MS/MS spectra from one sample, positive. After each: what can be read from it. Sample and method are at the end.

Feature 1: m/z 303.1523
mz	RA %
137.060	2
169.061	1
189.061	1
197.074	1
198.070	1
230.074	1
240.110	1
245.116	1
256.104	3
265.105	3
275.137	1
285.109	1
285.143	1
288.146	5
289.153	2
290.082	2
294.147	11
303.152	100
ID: No confident formula. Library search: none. tR 3.7 min.

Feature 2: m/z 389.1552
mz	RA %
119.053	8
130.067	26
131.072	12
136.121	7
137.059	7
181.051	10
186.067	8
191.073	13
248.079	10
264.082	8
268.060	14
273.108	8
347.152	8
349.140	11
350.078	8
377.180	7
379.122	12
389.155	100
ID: No confident formula. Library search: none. tR 3.9 min.

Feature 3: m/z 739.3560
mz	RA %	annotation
120.079	5
126.055	5	C6H8NO2+
144.084	4
155.080	7
159.092	20	C10H11N2+
171.090	7
195.112	10	C10H15N2O2+
212.101	7
212.137	5	C8H16N6O+•
217.097	5	C12H13N2O2+
256.144	14	C15H18N3O+
281.079	7
284.136	6	C13H20N2O5+•
296.139	5	C17H18N3O2+
383.675	5
456.225	7
495.271	5	C26H35N6O4+
739.354	100	C39H47N8O7+ precursor
ID: Tentative composition C39H47N8O7+. tR 3.9 min.

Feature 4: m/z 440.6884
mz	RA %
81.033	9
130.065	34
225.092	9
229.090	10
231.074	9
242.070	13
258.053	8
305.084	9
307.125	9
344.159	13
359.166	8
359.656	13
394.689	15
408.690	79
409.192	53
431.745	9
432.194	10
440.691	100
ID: Small ions: 130.065 C9H8N+, 81.033 C5H5O+. No confident formula. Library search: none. tR 3.9 min.

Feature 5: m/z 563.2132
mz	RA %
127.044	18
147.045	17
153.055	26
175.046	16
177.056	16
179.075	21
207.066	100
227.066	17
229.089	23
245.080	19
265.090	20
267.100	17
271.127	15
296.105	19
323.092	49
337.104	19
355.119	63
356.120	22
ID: Small ions: 153.055 C8H9O3+. No confident formula. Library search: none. tR 4.1 min.

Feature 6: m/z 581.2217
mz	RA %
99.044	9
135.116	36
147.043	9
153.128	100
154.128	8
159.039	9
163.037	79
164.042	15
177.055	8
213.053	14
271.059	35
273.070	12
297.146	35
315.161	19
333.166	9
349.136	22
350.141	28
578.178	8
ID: Tentative composition C28H37O13+. This scan alone may not settle the call. tR 4.0 min.

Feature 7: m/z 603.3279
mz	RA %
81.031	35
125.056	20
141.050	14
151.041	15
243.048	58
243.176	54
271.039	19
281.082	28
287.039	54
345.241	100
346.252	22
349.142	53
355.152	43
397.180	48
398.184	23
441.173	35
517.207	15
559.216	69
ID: No confident formula. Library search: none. tR 4.0 min.

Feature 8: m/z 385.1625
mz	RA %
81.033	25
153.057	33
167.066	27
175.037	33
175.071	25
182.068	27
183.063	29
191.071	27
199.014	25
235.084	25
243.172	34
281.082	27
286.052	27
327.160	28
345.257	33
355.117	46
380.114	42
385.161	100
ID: Tentative composition C20H26NaO6+. This scan alone may not settle the call. tR 4.1 min.

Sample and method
Source: Citrus sinensis
Acquired on: maXis 4G
Study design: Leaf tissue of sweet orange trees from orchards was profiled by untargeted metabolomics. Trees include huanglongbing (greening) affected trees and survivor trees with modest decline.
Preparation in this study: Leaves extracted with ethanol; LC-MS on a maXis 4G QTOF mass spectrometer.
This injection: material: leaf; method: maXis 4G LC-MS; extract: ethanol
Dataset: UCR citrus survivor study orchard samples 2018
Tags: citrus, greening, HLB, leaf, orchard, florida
